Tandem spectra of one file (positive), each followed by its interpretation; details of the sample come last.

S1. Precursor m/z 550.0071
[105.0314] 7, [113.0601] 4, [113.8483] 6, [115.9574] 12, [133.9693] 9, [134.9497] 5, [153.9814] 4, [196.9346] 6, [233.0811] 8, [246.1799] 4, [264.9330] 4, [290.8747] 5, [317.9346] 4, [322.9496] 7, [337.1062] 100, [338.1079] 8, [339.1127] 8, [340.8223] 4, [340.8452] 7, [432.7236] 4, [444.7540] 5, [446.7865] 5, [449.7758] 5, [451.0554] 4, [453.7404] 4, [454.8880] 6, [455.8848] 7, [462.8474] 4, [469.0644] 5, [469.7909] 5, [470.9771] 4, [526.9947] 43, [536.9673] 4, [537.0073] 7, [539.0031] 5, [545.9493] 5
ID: Reads as inorganic or metal-containing ion. Observed at 12.3 min.

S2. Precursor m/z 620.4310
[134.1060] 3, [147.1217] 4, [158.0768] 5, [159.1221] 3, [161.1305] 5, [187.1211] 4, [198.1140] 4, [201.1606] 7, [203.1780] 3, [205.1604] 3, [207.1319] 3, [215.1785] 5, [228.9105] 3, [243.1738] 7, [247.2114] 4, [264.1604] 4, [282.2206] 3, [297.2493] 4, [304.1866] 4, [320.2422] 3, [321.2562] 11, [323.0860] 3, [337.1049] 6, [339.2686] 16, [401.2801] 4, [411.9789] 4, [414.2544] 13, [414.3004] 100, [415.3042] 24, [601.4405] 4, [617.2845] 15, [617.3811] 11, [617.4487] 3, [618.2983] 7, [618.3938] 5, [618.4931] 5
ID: Best ion formula, uncertain: C39H58NO5+. This ion alone may not settle the call. Observed at 7.4 min.

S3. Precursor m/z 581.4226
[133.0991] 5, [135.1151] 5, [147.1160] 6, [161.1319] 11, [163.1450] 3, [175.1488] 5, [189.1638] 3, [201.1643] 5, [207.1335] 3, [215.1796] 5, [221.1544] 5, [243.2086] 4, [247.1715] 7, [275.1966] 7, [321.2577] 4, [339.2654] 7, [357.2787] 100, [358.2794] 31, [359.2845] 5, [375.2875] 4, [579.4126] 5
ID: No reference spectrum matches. No formula scored well. By mass alone: 161.1319 C12H17+, 147.1160 C11H15+. Observed at 8.0 min.

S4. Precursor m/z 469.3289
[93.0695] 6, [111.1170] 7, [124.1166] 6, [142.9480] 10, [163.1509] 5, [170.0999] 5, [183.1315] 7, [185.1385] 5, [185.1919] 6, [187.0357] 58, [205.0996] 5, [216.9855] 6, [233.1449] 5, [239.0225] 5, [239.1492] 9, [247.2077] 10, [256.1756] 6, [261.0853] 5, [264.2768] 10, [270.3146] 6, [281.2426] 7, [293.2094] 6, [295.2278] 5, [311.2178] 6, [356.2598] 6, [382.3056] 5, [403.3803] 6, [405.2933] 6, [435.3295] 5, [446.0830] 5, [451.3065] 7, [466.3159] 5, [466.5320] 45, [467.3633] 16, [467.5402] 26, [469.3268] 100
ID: Best ion formula, uncertain: C30H45O4+. A better scan would help confirm this. Much of the strong signal is not assigned to this ion. Observed at 7.5 min.

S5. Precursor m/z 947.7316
[483.3807] 12 C32H51O3+, [484.3693] 3, [485.2577] 3, [485.3596] 100 C31H49O4+, [486.3618] 27, [487.3641] 7, [601.3134] 6
ID: Tentatively Cc1c(C)c2c(c(C)c1O)CCC(C)(CCCC(C)CCCC(C)(O)CCCC(C)(C)O)O2 or a related isomer (C29H50O4, [2M+Na]+). This ion alone may not settle the call. Observed at 7.4 min.

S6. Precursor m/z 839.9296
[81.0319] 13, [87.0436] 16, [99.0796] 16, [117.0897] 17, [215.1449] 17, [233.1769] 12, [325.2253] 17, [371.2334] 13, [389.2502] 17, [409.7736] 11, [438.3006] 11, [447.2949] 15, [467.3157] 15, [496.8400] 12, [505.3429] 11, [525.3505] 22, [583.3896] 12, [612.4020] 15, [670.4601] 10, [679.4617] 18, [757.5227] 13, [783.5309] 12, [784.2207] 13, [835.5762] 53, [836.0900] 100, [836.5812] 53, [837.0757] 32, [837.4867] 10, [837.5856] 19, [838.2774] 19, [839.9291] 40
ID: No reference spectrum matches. No formula scored well. By mass alone: 99.0796 C6H11O+, 87.0436 C4H7O2+. Observed at 9.6 min.

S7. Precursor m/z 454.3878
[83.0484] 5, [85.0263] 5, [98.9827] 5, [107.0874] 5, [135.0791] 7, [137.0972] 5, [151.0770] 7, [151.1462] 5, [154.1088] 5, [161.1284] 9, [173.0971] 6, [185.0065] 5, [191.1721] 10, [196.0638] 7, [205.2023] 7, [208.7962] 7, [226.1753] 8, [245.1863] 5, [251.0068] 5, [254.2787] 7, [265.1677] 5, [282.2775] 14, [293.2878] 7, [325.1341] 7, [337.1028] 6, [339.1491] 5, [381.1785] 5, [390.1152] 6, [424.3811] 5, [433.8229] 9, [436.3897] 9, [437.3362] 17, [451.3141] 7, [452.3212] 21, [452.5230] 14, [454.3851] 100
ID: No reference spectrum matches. No formula scored well. By mass alone: 83.0484 C5H7O+. Observed at 7.5 min.

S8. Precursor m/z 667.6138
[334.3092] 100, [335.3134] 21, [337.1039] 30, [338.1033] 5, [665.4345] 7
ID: The ion at 334.3092 would be the monomer if this is a proton-bound dimer. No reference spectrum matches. Candidate ion formulas, none certain: C44H79N2O2+ 0.12. Observed at 7.7 min.

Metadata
Source: Homo sapiens
Mass spectrometer: maXis
Sample: material: feces
Dataset: Danone fermentation study
